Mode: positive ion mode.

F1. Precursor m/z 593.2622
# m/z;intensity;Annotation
57.070;62;C4H9+
71.086;85;C5H11+
73.029;43;C3H5O2+
85.101;45;C6H13+
87.044;64;C4H7O2+
89.060;191;
133.086;113;
308.126;999;C17H19NNaO3+
309.129;193;
593.262;367;C34H38N2NaO6+ (precursor)
Tentative composition C34H38N2NaO6+. Retention 329 s.

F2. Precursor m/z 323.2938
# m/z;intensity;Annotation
57.070;229;C4H9+
62.060;999;
69.070;209;C5H9+
71.086;266;C5H11+
81.070;156;C6H9+
83.086;274;C6H11+
95.086;187;C7H11+
97.101;195;C7H13+
109.101;140;C8H13+
111.117;119;C8H15+
The ion is C21H39O2+. Retention 361 s.

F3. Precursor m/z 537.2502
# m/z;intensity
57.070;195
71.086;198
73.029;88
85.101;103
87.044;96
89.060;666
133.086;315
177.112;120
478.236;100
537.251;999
By mass alone: 133.086 C6H13O3+, 89.060 C4H9O2+, 87.044 C4H7O2+, 85.101 C6H13+, 73.029 C3H5O2+, 71.086 C5H11+, 57.070 C4H9+. Commonly read as 133.086 (polyethylene glycol unit), 89.060 (polyethylene glycol unit), though other structures fit. Candidate ion formulas, none certain: C31H37O8+, score 0.17. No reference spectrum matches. Retention 362 s.

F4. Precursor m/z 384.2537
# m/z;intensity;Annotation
81.070;146;C6H9+
86.096;290;C5H12N+
95.086;128;C7H11+
131.050;140;C9H7O+
135.044;999;C8H7O2+
136.048;114;
165.091;313;C10H13O2+
283.170;165;C19H23O2+
343.223;236;
384.254;376;C24H34NO3+ (precursor)
Likely guineensine, CC(C)CNC(=O)C=CC=CCCCCCCC=Cc1ccc2c(c1)OCO2 or a close isomer (C24H33NO3, [M+H]+). Class: Benzodioxoles. Retention 371 s.
Chance of each structure for C24H33NO3 [M+H]+: guineensine, CC(C)CNC(=O)C=CC=CCCCCCCC=Cc1ccc2c(c1)OCO2 (0.22); none of these (0.78)

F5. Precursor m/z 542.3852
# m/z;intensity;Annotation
81.070;116;C6H9+
89.060;653;
90.063;117;
105.070;280;C8H9+
133.086;349;
149.133;126;C11H17+
229.195;114;C17H25+
339.269;129;C24H35O+
357.279;999;C24H37O2+
358.282;297;
Tentative composition C33H52NO5+. Retention 391 s.

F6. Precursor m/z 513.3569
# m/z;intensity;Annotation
81.070;135;C6H9+
93.070;102;C7H9+
95.086;101;C7H11+
107.086;88;C8H11+
109.101;77;C8H13+
121.101;63;C9H13+
197.081;999;C10H13O4+
198.085;112;
237.112;96;C13H17O4+
513.356;109;C32H49O5+ (precursor)
Tentative composition C32H49O5+. This scan alone may not settle the call. Retention 402 s.

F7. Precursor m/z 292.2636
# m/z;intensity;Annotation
69.070;70;C5H9+
81.034;52;C5H5O+
81.070;50;C6H9+
86.097;98;C5H12N+
95.049;36;C6H7O+
95.086;44;C7H11+
112.076;74;C6H10NO+
157.050;31;
184.889;147;
292.264;999;C19H34NO+ (precursor)
C19H34NO+; most likely C19H33NO as [M+H]+. No structure assigned. Retention 404 s.

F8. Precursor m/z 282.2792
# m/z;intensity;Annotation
57.070;303;C4H9+
60.045;243;C2H6NO+
69.070;420;C5H9+
71.086;341;C5H11+
81.070;297;C6H9+
83.086;348;C6H11+
89.060;604;
97.101;412;C7H13+
133.086;296;
282.279;999;C18H36NO+ (precursor)
The ion is C18H36NO+. Retention 410 s.

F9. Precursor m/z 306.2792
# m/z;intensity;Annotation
67.055;28;C5H7+
69.070;37;C5H9+
72.081;47;C4H10N+
81.034;36;C5H5O+
81.070;34;C6H9+
90.977;82;
95.086;34;C7H11+
97.101;28;C7H13+
98.060;61;C5H8NO+
306.279;999;C20H36NO+ (precursor)
The ion is C20H36NO+. Retention 421 s.

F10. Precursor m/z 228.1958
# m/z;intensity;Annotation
67.055;235;C5H7+
81.070;387;C6H9+
83.086;381;C6H11+
90.977;999;
91.980;392;
95.086;748;C7H11+
97.101;286;C7H13+
109.101;553;C8H13+
119.086;235;C9H11+
175.148;562;C13H19+ loss of 2 H2O + NH3
The ion is C13H26NO2+. Retention 423 s.

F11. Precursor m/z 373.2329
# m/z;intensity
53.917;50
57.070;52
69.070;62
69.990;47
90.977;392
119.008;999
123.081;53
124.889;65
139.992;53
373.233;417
By mass alone: 123.081 C8H11O+, 69.070 C5H9+, 57.070 C4H9+. No confident formula. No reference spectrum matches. Retention 425 s.

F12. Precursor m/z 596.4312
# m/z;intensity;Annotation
161.132;222;C12H17+
215.180;87;C16H23+
245.154;77;C16H21O2+
309.258;324;C23H33+
310.261;93;
337.253;204;C24H33O+
355.263;999;C24H35O2+
356.267;232;
357.279;226;C24H37O2+
373.274;278;C24H37O3+
C37H58NO5+; most likely C37H54O5 as [M+NH4]+. No structure assigned. Retention 426 s.
Chance of each structure for C37H54O5 [M+NH4]+: CC(C)Cc1ccc(C(C)C(=O)OC2CCC3(C)C(CCC4C3CC(=O)C3(C)C(C(C)CCC(=O)O)CCC43)C2)cc1 (in silico) (0.18); none of these (0.82)

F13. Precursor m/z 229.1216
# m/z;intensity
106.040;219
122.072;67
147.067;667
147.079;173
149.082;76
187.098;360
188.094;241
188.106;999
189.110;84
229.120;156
By mass alone: 149.082 C7H9N4+, 147.067 C7H7N4+, 122.072 C6H8N3+, 106.040 C5H4N3+. No confident formula. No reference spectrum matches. Retention 474 s.

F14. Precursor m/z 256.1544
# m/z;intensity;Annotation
89.060;276;C4H9O2+
95.086;30;
116.107;26;
133.086;202;C6H13O3+
167.086;999;C13H11+ loss of H11NO4
168.089;170;
218.206;28;
228.805;30;
232.923;40;
239.149;198;
Tentative composition C13H22NO4+. The call may need more than this one scan. Retention 588 s.

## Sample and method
Sample origin: Homo sapiens
Mass spectrometer: Q Exactive
Study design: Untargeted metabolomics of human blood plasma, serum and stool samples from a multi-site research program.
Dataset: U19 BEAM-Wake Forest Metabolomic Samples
